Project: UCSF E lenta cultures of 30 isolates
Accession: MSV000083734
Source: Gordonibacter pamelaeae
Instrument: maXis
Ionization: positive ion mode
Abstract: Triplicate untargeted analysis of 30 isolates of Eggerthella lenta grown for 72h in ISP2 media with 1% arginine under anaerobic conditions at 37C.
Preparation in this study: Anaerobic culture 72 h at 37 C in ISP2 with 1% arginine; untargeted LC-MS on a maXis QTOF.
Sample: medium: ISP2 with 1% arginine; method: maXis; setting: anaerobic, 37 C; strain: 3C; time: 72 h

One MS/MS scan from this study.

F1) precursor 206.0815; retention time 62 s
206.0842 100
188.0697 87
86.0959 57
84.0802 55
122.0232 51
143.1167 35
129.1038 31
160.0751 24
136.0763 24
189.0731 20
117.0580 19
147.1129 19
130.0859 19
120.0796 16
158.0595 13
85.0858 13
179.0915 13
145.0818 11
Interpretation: Mass differences fit H2O to 188.0697, CH2O2 to 160.0751. By mass alone: 136.0763 C8H10NO+, 84.0802 C5H10N+. Commonly read as 136.0763 (tyrosine immonium), 84.0802 (lysine or pipecolate immonium), though other structures fit.
